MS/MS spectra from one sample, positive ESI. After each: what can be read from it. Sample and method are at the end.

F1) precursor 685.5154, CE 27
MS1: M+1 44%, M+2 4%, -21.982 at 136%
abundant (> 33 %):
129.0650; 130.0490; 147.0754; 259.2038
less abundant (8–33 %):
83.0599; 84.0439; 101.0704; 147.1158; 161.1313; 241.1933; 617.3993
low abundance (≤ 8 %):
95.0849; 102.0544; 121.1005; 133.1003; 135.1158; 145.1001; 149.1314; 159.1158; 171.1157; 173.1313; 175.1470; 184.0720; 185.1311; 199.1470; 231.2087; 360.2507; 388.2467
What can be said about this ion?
Likely formula C41H68N2O6 ([M+H]+, ion C41H69N2O6+). Class: Carboxylic acids and derivatives. Retention time: 8.9 min.
Assigned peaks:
- 388.2467 C23H34NO4+
- 360.2507 C22H34NO3+
- 259.2038 C18H27O+
- 241.1933 C18H25+
- 175.1470 C13H19+
- 173.1313 C13H17+
- 161.1313 C12H17+
- 159.1158 C12H15+
- 149.1314 C11H17+
- 147.1158 C11H15+
- 147.0754 C5H11N2O3+
- 133.1003 C10H13+
- 130.0490 C5H8NO3+
- 129.0650 C5H9N2O2+
- 102.0544 C4H8NO2+
- 101.0704 C4H9N2O+
- 95.0849 C7H11+
- 84.0439 C4H6NO+
- 83.0599 C4H7N2+
Candidates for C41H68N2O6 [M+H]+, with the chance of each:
- CCCCCC=CCC=CCCCCCCCC(=O)OC(C)C=CCC=CCC=CCCCCCCCC(=O)NC(CCC(N)=O)C(=O)O, p=0.30
- none of these, p=0.70

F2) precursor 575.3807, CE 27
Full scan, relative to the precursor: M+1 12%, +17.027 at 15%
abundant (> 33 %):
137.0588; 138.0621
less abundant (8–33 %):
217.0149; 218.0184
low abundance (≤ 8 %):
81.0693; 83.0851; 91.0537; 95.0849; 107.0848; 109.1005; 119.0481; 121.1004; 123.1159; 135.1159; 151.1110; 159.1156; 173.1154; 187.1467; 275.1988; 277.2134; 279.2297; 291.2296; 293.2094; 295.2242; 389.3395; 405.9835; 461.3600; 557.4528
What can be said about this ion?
Likely formula C30H52O7S ([M+NH4]+, ion C30H56NO7S+). What was isolated is the M+1 isotope of that ion. Retention time: 8.9 min.

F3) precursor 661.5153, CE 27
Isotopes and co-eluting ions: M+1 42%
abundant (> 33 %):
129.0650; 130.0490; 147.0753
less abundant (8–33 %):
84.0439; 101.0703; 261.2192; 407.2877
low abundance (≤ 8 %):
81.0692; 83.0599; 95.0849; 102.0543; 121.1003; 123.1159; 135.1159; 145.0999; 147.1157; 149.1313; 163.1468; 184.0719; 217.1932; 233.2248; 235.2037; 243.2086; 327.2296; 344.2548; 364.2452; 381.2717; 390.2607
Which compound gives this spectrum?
Likely formula C39H68N2O6 ([M+H]+, ion C39H69N2O6+). Retention time: 8.9 min.
Assigned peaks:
- 407.2877 C23H39N2O4+
- 390.2607 C23H36NO4+
- 381.2717 C21H37N2O4+
- 261.2192 C18H29O+
- 243.2086 C18H27+
- 235.2037 C16H27O+
- 147.0753 C5H11N2O3+
- 135.1159 C10H15+
- 130.0490 C5H8NO3+
- 129.0650 C5H9N2O2+
- 121.1003 C9H13+
- 102.0543 C4H8NO2+
- 101.0703 C4H9N2O+
- 95.0849 C7H11+
- 84.0439 C4H6NO+
- 83.0599 C4H7N2+
Candidates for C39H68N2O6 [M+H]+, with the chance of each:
- CCCCCC=CCC=CCCCCCCCC(=O)OC(C=CCCCCCC)CCCCCCC(=O)NC(CCC(N)=O)C(=O)O (in silico), p=0.09
- CCCCCC=CCC=CC(CCCCCCC(=O)NC(CCC(N)=O)C(=O)O)OC(=O)CCCCCCCC=CCCCCCC (in silico), p=0.06
- none of these, p=0.85

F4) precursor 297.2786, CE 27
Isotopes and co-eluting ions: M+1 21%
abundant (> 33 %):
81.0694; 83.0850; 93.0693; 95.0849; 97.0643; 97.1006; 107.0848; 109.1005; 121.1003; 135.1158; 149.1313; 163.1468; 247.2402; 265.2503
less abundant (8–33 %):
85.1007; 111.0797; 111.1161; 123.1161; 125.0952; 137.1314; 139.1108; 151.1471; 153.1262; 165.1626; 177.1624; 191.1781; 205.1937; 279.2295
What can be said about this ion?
Likely formula C19H36O2 ([M+H]+, ion C19H37O2+). Class: Fatty Acyls. Retention time: 8.9 min.
Assigned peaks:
- 265.2503 C18H33O+ loss of CH4O
- 247.2402 C18H31+ loss of CH6O2
- 165.1626 C12H21+ loss of C7H16O2
- 163.1468 C12H19+ loss of C7H18O2
- 153.1262 C10H17O+ loss of C9H20O
- 151.1471 C11H19+ loss of C8H18O2
- 149.1313 C11H17+ loss of C8H20O2
- 139.1108 C9H15O+ loss of C10H22O
- 137.1314 C10H17+ loss of C9H20O2
- 135.1158 C10H15+ loss of C9H22O2
- 125.0952 C8H13O+ loss of C11H24O
- 123.1161 C9H15+ loss of C10H22O2
- 121.1003 C9H13+ loss of C10H24O2
- 111.1161 C8H15+ loss of C11H22O2
- 111.0797 C7H11O+ loss of C12H26O
- 109.1005 C8H13+ loss of C11H24O2
- 107.0848 C8H11+ loss of C11H26O2
- 97.1006 C7H13+
- 97.0643 C6H9O+
- 95.0849 C7H11+
- 93.0693 C7H9+
- 85.1007 C6H13+
- 83.0850 C6H11+
- 81.0694 C6H9+

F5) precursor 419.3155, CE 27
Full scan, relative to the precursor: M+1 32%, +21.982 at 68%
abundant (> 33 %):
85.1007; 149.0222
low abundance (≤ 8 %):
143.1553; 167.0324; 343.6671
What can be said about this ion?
[M+H]+ of C26H42O4; a weak lead is Diisononyl phthalate, CC(C)CCCCCCOC(=O)c1ccccc1C(=O)OCCCCCCC(C)C or something close to it. Class: Benzene and substituted derivatives. Retention time: 8.9 min.
Assigned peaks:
- 149.0222 C8H5O3+
- 85.1007 C6H13+
Candidates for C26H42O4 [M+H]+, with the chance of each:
- Diisononyl phthalate, CC(C)CCCCCCOC(=O)c1ccccc1C(=O)OCCCCCCC(C)C, p=0.52
- Bis(3,5,5-trimethylhexyl) phthalate, CC(CCOC(=O)c1ccccc1C(=O)OCCC(C)CC(C)(C)C)CC(C)(C)C, p=0.06
- Dinonyl phthalate, CCCCCCCCCOC(=O)c1ccccc1C(=O)OCCCCCCCCC, p=0.05
- none of these, p=0.37

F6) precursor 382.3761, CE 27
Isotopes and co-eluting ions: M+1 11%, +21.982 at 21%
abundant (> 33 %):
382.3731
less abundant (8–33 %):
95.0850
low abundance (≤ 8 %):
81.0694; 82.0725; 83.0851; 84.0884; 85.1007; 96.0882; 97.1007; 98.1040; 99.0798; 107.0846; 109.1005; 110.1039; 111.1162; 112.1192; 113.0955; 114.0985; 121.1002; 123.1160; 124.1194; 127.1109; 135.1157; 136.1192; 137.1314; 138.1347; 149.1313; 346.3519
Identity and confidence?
Likely formula C25H48O2 ([M+H]+, ion C25H49O2+). What was isolated is the M+1 isotope of that ion. Retention time: 8.9 min.

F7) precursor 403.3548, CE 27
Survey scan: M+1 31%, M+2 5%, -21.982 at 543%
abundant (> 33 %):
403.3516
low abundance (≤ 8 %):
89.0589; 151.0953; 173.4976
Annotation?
Composition C25H48NaO2+; not identified further. This ion alone may not settle the call. Retention time: 8.9 min.

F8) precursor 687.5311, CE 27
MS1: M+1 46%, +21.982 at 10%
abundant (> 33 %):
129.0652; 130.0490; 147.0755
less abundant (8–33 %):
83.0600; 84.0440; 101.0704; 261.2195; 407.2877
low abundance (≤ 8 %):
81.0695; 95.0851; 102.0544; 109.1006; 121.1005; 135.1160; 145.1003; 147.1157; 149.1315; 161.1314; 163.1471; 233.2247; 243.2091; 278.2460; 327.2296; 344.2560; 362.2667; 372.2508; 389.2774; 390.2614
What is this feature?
[M+H]+ of C41H70N2O6; a weak lead is CCCCCC=CCC=CCCCCCCCC(=O)OC(C)CCCC=CCC=CCCCCCCCC(=O)NC(CCC(N)=O)C(=O)O or something close to it. Retention time: 8.9 min.
Assigned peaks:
- 407.2877 C23H39N2O4+
- 390.2614 C23H36NO4+
- 344.2560 C22H34NO2+
- 327.2296 C22H31O2+
- 261.2195 C18H29O+
- 243.2091 C18H27+
- 149.1315 C11H17+
- 147.0755 C5H11N2O3+
- 135.1160 C10H15+
- 130.0490 C5H8NO3+
- 129.0652 C5H9N2O2+
- 121.1005 C9H13+
- 102.0544 C4H8NO2+
- 101.0704 C4H9N2O+
- 95.0851 C7H11+
- 84.0440 C4H6NO+
- 83.0600 C4H7N2+
Candidates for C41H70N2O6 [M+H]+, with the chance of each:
- CCCCCC=CCC=CCCCCCCCC(=O)OC(C)CCCC=CCC=CCCCCCCCC(=O)NC(CCC(N)=O)C(=O)O, p=0.29
- CCCCCC=CCC=CCCCCCCCC(=O)OC(C=CCC=CCCCCC)CCCCCCC(=O)NC(CCC(N)=O)C(=O)O (in silico), p=0.04
- none of these, p=0.67

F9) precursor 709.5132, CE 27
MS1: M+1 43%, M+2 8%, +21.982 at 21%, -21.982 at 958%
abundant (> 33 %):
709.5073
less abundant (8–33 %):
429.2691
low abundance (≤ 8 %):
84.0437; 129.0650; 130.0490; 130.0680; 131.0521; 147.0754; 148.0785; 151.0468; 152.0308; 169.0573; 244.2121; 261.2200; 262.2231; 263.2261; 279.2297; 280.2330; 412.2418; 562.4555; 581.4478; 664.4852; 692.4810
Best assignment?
Likely formula C41H70N2O6 ([M+Na]+, ion C41H70N2NaO6+). Retention time: 8.9 min.
Assigned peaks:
- 709.5073 precursor
- 692.4810 C41H67NNaO6+ loss of NH3
- 664.4852 C40H67NNaO5+ loss of CH3NO
- 562.4555 C36H61NNaO2+ loss of C5H9NO4
- 429.2691 C23H38N2NaO4+
- 412.2418 C23H35NNaO4+
- 261.2200 C18H29O+
- 169.0573 C5H10N2NaO3+
- 152.0308 C5H7NNaO3+
- 151.0468 C5H8N2NaO2+
- 147.0754 C5H11N2O3+
- 130.0490 C5H8NO3+
- 129.0650 C5H9N2O2+
- 84.0437 C4H6NO+
Candidates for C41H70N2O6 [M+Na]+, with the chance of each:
- CCCCCC=CCC=CCCCCCCCC(=O)OC(C)CCCC=CCC=CCCCCCCCC(=O)NC(CCC(N)=O)C(=O)O, p=0.35
- none of these, p=0.65

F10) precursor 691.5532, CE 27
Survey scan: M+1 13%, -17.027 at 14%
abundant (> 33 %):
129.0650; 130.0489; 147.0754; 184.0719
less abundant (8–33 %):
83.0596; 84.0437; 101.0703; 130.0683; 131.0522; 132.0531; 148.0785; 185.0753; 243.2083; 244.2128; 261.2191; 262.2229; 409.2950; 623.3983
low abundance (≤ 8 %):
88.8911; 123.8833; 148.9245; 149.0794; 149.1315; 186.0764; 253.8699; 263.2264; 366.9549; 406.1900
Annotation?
By mass alone: 149.1315 C11H17+, 147.0754 C5H11N2O3+, 130.0489 C5H8NO3+, 129.0650 C5H9N2O2+, 101.0703 C4H9N2O+, 84.0437 C4H6NO+, 83.0596 C4H7N2+. Retention time: 9.0 min.

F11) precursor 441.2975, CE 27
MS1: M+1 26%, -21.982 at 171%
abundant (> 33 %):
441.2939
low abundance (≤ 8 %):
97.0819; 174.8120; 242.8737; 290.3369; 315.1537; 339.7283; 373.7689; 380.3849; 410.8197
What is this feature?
Ion formula probably C26H42NaO4+. Retention time: 9.0 min.

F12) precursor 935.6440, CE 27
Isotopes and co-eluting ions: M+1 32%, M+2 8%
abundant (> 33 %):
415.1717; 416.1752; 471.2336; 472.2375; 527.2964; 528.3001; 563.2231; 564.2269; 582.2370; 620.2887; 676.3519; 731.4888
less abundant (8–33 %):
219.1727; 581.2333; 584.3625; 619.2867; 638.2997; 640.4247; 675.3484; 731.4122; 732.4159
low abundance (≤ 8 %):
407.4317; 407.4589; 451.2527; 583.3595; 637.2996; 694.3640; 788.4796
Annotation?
Ion formula probably C56H88NO10+. What was isolated is the M+1 isotope of that ion. Retention time: 9.0 min.

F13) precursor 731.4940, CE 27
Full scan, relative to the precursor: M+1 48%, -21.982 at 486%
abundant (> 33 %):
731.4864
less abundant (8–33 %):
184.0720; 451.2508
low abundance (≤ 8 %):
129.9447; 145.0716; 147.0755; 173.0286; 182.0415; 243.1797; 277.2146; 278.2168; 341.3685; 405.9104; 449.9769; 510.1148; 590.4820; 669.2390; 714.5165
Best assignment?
Formula candidates: C38H68N4NaO8+ (69% of fragment height). Retention time: 9.0 min.

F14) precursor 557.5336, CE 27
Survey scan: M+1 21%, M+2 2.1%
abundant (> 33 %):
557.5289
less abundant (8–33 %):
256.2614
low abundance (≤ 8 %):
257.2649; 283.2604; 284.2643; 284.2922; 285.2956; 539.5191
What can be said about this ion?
Ion formula probably C34H70NO4+. What was isolated is the M+1 isotope of that ion. Retention time: 9.0 min.

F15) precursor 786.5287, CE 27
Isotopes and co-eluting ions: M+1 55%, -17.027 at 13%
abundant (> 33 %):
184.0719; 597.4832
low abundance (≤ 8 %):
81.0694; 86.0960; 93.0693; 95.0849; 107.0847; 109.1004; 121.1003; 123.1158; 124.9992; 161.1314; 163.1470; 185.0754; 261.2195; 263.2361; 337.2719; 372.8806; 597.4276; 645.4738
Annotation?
Ion formula probably C42H77NO10P+. Retention time: 9.0 min.
Assigned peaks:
- 184.0719 C5H15NO4P+

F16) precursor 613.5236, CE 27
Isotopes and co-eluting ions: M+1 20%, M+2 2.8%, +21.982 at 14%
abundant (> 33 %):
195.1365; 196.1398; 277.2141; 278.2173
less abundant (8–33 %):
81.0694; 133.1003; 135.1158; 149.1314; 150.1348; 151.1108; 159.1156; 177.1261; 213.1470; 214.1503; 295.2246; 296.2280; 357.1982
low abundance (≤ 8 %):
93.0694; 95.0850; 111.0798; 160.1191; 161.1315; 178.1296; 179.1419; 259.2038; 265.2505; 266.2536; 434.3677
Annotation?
Ion formula probably C36H70NO6+. What was isolated is the M+1 isotope of that ion. Retention time: 9.0 min.

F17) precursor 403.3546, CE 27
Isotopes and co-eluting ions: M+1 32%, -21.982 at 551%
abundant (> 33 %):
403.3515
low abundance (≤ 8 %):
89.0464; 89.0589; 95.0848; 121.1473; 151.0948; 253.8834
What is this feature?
Composition C25H48NaO2+; not identified further. This ion alone may not settle the call. Retention time: 9.0 min.

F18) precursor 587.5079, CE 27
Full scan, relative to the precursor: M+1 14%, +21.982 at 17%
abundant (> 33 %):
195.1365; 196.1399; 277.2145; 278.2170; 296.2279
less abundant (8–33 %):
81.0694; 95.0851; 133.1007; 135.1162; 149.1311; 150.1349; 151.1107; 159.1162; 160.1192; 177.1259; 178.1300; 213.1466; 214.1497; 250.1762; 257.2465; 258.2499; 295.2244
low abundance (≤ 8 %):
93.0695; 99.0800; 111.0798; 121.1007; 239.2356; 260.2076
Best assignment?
Likely formula C34H64O6 ([M+NH4]+, ion C34H68NO6+). What was isolated is the M+1 isotope of that ion. Retention time: 9.0 min.

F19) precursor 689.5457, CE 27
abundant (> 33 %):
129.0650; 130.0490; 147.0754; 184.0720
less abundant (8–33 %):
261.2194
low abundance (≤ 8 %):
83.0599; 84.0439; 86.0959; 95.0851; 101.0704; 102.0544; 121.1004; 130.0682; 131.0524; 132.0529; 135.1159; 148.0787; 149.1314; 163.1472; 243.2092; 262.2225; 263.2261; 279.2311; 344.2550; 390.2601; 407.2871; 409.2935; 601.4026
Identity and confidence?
By mass alone: 147.0754 C5H11N2O3+, 130.0490 C5H8NO3+, 129.0650 C5H9N2O2+, 101.0704 C4H9N2O+, 84.0439 C4H6NO+, 83.0599 C4H7N2+. The spectrum may be mixed. Retention time: 9.1 min.

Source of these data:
Species: Helicoverpa armigera
Acquired on: Thermo Fusion Tribrid Orbitrap
This injection: method: positive mode; time: late response (48 h); medium: artificial diet; material: whole larvae; treatment: artificial diet with rCanPI-7 protease inhibitor; chromatography: Reversed phase; ACQUITY UPLC HSS T3 (100 x 2.1mm,1.8um)
Project: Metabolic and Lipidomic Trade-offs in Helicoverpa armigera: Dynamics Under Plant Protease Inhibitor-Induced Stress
